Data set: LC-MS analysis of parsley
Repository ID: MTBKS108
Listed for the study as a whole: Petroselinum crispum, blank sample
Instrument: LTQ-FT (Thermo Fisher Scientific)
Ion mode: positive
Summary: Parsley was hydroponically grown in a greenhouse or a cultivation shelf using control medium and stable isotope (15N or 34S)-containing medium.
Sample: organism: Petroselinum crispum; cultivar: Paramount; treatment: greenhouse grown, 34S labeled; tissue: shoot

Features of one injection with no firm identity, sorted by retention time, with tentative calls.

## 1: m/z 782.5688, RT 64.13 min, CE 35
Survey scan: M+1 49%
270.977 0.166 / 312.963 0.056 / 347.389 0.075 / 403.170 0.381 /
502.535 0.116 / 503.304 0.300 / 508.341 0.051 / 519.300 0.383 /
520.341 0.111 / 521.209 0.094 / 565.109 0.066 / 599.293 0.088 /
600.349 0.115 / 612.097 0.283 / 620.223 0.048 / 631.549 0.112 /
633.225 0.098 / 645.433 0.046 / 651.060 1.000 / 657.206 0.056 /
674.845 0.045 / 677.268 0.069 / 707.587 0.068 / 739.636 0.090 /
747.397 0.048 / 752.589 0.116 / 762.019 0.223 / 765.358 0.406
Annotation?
Ion formula probably C44H81NO8P+. Much of the strong signal is not assigned to this ion.

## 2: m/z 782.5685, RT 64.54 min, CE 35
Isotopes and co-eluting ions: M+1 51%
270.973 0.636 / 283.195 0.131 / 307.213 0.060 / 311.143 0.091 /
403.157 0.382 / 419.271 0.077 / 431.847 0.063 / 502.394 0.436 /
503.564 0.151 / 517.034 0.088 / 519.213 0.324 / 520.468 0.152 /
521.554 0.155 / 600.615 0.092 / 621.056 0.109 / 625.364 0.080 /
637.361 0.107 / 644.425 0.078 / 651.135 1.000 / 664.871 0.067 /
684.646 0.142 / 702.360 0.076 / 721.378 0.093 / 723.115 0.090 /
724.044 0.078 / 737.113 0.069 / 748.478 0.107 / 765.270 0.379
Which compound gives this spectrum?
Ion formula probably C44H81NO8P+. This scan alone may not settle the call. Much of the strong signal is not assigned to this ion.

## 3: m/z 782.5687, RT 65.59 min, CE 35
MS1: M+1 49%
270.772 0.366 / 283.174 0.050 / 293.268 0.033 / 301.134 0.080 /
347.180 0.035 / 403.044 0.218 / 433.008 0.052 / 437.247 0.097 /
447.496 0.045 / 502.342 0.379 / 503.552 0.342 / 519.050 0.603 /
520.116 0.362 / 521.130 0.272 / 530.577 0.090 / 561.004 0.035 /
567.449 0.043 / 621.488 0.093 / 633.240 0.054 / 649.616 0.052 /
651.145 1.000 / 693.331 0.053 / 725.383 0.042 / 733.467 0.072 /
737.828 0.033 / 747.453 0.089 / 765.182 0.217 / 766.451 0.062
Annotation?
Ion formula probably C44H81NO8P+. Much of the strong signal is not assigned to this ion.

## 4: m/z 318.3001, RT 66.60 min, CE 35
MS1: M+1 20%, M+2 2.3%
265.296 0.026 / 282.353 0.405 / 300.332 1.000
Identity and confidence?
Ion formula probably C18H40NO3+. Much of the strong signal is not assigned to this ion.

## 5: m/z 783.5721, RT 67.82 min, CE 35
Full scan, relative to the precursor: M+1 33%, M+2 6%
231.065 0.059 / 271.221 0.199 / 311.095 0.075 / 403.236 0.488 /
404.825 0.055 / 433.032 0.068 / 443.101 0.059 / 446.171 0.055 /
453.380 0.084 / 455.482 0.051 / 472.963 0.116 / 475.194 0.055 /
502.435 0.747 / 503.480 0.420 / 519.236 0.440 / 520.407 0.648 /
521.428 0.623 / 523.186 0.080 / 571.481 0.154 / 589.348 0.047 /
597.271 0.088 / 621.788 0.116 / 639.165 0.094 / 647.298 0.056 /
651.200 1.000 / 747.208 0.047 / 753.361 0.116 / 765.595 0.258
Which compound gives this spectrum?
Ion formula probably C44H81NO8P+. What was isolated is the M+1 isotope of that ion.

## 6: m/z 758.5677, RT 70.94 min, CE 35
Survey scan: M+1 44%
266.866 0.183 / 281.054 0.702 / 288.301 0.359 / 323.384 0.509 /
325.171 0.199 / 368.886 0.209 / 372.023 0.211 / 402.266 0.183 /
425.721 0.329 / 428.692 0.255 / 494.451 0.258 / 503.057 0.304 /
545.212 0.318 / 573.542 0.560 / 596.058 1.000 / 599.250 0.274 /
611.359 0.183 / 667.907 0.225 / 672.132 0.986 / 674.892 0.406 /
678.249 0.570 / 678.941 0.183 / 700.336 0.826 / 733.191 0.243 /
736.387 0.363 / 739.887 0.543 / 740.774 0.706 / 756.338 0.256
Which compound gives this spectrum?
Ion formula probably C42H81NO8P+. Much of the strong signal is not assigned to this ion.

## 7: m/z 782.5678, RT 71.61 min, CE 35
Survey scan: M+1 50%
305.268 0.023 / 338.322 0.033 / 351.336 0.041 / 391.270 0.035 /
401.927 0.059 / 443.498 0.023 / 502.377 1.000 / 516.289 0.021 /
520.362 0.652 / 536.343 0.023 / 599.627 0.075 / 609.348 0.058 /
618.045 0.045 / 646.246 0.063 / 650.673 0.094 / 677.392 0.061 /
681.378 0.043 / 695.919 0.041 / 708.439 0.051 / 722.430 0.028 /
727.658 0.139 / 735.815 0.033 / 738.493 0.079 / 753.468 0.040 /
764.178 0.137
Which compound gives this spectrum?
Ion formula probably C44H81NO8P+. (p = 0.57)

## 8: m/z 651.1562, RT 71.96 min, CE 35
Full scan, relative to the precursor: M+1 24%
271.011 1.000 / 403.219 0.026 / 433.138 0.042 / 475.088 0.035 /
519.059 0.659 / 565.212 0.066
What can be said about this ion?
Formula candidates: C24H38NaO15P2+ (score 0.22, explains 96%). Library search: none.

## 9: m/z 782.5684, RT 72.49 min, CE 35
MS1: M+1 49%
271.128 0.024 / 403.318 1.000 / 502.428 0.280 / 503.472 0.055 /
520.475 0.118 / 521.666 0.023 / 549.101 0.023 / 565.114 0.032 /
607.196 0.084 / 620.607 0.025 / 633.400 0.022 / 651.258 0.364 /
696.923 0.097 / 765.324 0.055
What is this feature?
Ion formula probably C44H81NO8P+.

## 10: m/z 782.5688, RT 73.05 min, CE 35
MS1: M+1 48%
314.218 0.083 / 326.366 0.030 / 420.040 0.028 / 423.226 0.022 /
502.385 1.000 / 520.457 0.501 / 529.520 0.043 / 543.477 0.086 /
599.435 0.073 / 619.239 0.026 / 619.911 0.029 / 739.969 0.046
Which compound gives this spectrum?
Ion formula probably C44H81NO8P+.

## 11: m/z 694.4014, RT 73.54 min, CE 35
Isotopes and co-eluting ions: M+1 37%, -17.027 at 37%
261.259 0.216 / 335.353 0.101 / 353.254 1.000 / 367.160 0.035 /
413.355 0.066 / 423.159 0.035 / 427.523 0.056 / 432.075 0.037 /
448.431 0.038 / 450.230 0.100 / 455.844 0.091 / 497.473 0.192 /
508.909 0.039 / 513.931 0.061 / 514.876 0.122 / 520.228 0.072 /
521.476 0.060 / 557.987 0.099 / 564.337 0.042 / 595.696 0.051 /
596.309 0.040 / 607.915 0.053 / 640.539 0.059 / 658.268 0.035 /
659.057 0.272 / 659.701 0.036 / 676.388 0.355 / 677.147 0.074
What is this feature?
Formula candidates: C37H62NO7P2+ (score 0.38, explains 51%). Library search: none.

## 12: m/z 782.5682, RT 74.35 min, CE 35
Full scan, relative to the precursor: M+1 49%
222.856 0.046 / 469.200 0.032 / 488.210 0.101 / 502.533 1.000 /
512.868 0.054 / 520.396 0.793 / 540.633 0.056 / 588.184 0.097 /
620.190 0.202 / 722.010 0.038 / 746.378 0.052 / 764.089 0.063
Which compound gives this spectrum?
A weak lead: PC 36:4, C44H80NO8P, [M+H]+.

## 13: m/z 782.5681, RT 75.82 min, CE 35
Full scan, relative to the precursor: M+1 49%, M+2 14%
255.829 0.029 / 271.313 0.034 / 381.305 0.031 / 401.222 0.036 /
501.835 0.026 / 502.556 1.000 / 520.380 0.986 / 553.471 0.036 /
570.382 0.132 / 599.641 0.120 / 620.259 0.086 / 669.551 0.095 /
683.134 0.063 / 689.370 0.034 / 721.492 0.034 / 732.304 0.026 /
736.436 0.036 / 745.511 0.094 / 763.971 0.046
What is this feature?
Ion formula probably C44H81NO8P+. This scan alone may not settle the call.

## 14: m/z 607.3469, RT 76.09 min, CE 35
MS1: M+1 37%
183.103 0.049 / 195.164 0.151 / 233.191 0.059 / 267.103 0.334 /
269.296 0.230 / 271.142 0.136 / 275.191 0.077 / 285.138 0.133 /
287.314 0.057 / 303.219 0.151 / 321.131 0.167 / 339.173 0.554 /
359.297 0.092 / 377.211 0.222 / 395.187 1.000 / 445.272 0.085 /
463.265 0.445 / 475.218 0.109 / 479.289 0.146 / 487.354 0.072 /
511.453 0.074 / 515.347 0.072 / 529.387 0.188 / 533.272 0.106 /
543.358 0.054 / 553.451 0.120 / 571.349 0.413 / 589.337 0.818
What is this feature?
Mass differences fit H2O to 589.337. Formula candidates: C32H48N4NaO6+ (score 0.13, explains 82%). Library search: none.

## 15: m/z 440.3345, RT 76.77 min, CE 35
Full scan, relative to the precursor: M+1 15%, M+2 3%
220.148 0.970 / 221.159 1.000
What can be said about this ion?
Ion formula probably C23H47NNaO5+. This ion alone may not settle the call. Much of the strong signal is not assigned to this ion.

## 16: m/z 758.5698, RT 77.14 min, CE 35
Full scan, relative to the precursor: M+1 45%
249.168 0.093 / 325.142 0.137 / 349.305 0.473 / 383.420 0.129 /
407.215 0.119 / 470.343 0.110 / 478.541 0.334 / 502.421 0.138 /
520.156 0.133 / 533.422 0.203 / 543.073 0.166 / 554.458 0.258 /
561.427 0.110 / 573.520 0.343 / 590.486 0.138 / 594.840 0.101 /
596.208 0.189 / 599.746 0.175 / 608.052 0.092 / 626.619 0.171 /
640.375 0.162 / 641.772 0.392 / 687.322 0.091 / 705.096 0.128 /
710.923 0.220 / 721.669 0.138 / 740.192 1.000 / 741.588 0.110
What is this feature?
Ion formula probably C42H81NO8P+. Much of the strong signal is not assigned to this ion.

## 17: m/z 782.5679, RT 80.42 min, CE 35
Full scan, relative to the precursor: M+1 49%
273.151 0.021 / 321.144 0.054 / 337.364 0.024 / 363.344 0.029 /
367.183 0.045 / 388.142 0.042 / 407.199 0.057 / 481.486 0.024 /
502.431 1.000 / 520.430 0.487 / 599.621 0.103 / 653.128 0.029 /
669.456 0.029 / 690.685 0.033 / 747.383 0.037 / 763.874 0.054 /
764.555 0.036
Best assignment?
Ion formula probably C44H81NO8P+. (p = 0.57)

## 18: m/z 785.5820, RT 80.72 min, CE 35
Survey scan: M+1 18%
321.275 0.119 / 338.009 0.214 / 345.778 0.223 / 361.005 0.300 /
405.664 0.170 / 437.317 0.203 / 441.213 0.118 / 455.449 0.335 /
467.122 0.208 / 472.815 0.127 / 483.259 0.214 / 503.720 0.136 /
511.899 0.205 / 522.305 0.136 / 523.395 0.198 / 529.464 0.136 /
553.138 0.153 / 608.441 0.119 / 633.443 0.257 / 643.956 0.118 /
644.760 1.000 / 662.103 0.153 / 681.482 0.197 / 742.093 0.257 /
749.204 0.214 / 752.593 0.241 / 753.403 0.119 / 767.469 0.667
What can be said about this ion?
Ion formula probably C43H82N2O8P+. This scan alone may not settle the call. Much of the strong signal is not assigned to this ion.

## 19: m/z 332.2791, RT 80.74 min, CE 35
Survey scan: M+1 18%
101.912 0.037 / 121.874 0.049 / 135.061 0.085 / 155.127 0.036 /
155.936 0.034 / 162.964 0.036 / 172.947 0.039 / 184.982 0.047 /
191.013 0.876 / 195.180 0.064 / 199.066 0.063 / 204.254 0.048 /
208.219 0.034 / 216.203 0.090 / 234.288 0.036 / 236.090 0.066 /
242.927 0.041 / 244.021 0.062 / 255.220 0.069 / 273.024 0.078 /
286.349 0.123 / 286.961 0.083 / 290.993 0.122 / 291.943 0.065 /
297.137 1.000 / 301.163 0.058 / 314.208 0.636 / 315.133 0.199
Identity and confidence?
Ion formula probably C18H38NO4+. Much of the strong signal is not assigned to this ion.
